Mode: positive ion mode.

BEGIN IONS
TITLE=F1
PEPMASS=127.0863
70.0648 100 C4H8N+ (loss of C2H3NO)
85.0756 95 C4H9N2+ (loss of C2H2O)
127.0859 23 C6H11N2O+ (precursor)
END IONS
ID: Ion C6H11N2O+, likely [M+H]+ of C6H10N2O; structure open. Estimated probability 0.76. Retention time: 429 s. Energy setting: 35.

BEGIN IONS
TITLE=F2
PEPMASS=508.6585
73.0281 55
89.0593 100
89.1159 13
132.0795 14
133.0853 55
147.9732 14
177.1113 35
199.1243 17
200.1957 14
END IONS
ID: No confident formula. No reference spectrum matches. The spectrum may be mixed. Retention time: 430 s. Energy setting: 35.

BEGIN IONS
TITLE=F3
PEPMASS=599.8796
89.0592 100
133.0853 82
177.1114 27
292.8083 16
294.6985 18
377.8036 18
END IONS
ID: No confident formula. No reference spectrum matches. The spectrum may be mixed. Retention time: 430 s. Energy setting: 35.

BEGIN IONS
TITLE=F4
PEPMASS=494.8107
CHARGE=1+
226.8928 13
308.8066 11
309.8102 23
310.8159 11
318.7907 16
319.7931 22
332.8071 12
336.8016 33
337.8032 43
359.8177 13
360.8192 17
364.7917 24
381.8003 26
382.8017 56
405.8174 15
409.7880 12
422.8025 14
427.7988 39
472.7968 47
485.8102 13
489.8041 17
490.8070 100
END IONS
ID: Likely inorganic or metal-containing ion. Estimated probability 0.80. Retention time: 430 s. Energy setting: 35.

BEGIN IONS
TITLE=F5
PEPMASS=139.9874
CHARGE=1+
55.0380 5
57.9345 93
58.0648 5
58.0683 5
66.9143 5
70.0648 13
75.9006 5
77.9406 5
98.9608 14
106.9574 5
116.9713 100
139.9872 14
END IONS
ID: Likely inorganic or metal-containing ion. Estimated probability 0.80. Retention time: 430 s. Energy setting: 35.

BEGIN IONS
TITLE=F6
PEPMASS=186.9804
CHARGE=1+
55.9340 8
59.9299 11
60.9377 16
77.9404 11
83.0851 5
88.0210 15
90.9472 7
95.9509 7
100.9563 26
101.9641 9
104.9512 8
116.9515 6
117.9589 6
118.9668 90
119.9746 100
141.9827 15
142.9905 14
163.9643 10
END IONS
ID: Likely inorganic or metal-containing ion. Estimated probability 0.80. Retention time: 430 s. Energy setting: 35.

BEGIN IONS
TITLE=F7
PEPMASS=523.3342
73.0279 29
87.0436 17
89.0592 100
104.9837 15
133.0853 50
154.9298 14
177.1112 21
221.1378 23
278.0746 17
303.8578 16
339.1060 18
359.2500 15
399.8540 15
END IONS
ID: Formula candidates: C26H48N2NaO7+ (score 0.12, explains 69%). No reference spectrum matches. The spectrum may be mixed. Retention time: 431 s. Energy setting: 35.

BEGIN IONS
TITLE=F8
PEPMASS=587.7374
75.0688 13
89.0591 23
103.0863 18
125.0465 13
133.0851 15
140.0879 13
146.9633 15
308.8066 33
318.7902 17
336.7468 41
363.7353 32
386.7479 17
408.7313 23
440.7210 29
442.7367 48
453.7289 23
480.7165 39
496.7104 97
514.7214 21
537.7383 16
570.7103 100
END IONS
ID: Likely inorganic or metal-containing ion. Estimated probability 0.80. Retention time: 432 s. Energy setting: 35.

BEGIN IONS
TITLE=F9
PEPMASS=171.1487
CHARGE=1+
57.0697 5 C4H9+
58.0284 59 C2H4NO+
100.0752 9 C5H10NO+ (loss of C4H9N)
113.1067 16 C6H13N2+ (loss of C3H6O)
114.0908 100 C6H12NO+ (loss of C3H7N)
END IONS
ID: Ion C9H19N2O+, likely [M+H]+ of C9H18N2O; structure open. Estimated probability 0.74. Retention time: 432 s. Energy setting: 35.

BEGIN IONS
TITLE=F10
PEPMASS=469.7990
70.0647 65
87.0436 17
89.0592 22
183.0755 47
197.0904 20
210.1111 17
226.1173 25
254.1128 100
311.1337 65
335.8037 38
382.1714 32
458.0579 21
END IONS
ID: Likely inorganic or metal-containing ion. This scan alone may not settle the call. Estimated probability 0.78. Retention time: 432 s. Energy setting: 35.

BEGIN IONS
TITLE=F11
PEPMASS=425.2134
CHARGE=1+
70.0647 100 C4H8N+
87.8625 12
115.0859 85 C5H11N2O+
146.0896 14
147.0788 11 C10H11O+
155.0807 16 C7H11N2O2+
172.1071 36 C7H14N3O2+
180.0037 12
183.0756 83 C8H11N2O3+
226.1178 22 C10H16N3O3+
239.1472 12 C10H23O6+
254.1123 59 C11H16N3O4+
311.1333 28 C13H19N4O5+
317.0683 14
373.7099 14
END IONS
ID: Ion C18H29N6O6+, likely [M+H]+ of C18H28N6O6; structure open. Estimated probability 0.78. Retention time: 433 s. Energy setting: 35.

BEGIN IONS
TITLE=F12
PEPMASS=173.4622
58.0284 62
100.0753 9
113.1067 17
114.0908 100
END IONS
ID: No confident formula. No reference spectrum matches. The spectrum may be mixed. Retention time: 433 s. Energy setting: 35.

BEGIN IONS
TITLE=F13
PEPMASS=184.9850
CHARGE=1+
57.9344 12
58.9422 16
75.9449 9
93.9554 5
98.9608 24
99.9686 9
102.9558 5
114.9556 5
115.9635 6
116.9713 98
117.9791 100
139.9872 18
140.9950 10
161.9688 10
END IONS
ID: Likely inorganic or metal-containing ion. Estimated probability 0.80. Retention time: 434 s. Energy setting: 35.

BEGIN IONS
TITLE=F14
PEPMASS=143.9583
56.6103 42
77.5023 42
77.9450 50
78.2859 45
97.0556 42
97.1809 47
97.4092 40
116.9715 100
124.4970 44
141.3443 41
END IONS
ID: Likely inorganic or metal-containing ion. This scan alone may not settle the call. Estimated probability 0.78. Retention time: 434 s. Energy setting: 35.

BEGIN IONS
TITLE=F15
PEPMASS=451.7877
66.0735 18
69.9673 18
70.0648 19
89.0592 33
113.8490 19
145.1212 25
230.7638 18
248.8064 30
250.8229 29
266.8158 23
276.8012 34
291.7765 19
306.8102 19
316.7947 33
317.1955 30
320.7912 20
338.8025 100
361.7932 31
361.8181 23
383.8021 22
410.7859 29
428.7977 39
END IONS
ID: Likely inorganic or metal-containing ion. Estimated probability 0.65. Retention time: 434 s. Energy setting: 35.

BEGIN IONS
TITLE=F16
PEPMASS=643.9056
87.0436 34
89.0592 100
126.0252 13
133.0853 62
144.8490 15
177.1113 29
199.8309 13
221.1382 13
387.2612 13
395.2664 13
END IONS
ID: No confident formula. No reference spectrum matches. The spectrum may be mixed. Retention time: 435 s. Energy setting: 35.

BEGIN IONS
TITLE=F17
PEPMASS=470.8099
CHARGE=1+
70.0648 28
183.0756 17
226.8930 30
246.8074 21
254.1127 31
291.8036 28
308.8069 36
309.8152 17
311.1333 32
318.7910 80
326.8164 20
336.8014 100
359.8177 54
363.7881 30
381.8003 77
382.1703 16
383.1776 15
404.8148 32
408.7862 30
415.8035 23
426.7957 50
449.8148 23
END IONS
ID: Likely inorganic or metal-containing ion. Estimated probability 0.80. Retention time: 435 s. Energy setting: 35.

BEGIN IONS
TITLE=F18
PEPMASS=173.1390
55.0540 10 C4H7+
70.0648 16 C4H8N+
72.0441 10 C3H6NO+
72.0804 45 C4H10N+
95.0212 9
113.1067 30 C6H13N2+ (loss of CH4N2O)
114.0907 100 C6H12NO+ (*CCCCNC(C)=O)
115.0864 9 C5H11N2O+ (loss of C2H6N2)
132.1040 10
156.1126 36 C7H14N3O+ (loss of NH3)
173.1391 42 C7H17N4O+ (precursor)
END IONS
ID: Likely Acetylagmatine, CC(=O)NCCCCNC(=N)N (C7H16N4O, [M+H]+). Class: Carboxylic acids and derivatives. Estimated probability 0.79. Retention time: 439 s. Energy setting: 35.
Ranked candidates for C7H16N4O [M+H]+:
  Acetylagmatine, CC(=O)NCCCCNC(=N)N 0.79
  not listed 0.21

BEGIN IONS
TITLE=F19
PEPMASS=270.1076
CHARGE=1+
70.0649 21 C4H8N+
85.9502 16
114.0544 100 C5H8NO2+
142.0491 95 C6H8NO3+
154.1566 18
162.0853 20
166.8837 22
171.0759 42 C7H11N2O3+ (loss of C4H5NO2)
179.1136 20
183.1484 22
199.0705 87 C8H11N2O4+ (loss of C3H5NO)
210.9883 22
211.1431 68
239.0342 22
END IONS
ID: Ion formula C11H16N3O5+; adduct and structure open. This scan alone may not settle the call. Estimated probability 0.95. Retention time: 439 s. Energy setting: 35.

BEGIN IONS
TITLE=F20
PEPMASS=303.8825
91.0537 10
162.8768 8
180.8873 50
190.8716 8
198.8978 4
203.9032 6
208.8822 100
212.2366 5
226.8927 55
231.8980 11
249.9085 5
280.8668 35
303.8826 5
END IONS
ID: Likely inorganic or metal-containing ion. Estimated probability 0.80. Retention time: 439 s. Energy setting: 35.

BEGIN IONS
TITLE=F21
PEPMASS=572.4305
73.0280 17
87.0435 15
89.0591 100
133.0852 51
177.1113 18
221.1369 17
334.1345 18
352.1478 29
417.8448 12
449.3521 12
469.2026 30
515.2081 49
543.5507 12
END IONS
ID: No confident formula. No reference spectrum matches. The spectrum may be mixed. Retention time: 440 s. Energy setting: 35.

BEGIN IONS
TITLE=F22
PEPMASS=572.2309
73.0275 2 C3H5O2+
87.0435 2 C4H7O2+
89.0591 11 C4H9O2+
103.1314 2
133.0851 9 C6H13O3+
140.8364 2
176.2152 2
177.1114 4 C8H17O4+
242.7384 2
334.1360 3 C14H21N3NaO5+
352.1465 6 C14H23N3NaO6+
397.6917 2
469.2036 9 C22H30N4NaO6+
480.9650 2
486.2575 2
515.2093 11 C23H32N4NaO8+ (loss of C2H3NO)
554.2205 4 C25H33N5NaO8+ (loss of H2O)
569.1077 2
572.2300 100 C25H35N5NaO9+ (precursor)
END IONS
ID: Ion C25H35N5NaO9+, likely [M+Na]+ of C25H35N5O9; structure open. Estimated probability 0.88. The spectrum may be mixed. Retention time: 441 s. Energy setting: 35.

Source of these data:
Sample origin: Homo sapiens
Acquired on: Obitrap ID-X Tribrid
Time: 2-10 days (fresh, pre-placement)
Clinical group: deceased body donor
Decomposition stage: Fresh
Method: HILIC, positive ESI, metabolomics
Material: tibial bone
Dataset: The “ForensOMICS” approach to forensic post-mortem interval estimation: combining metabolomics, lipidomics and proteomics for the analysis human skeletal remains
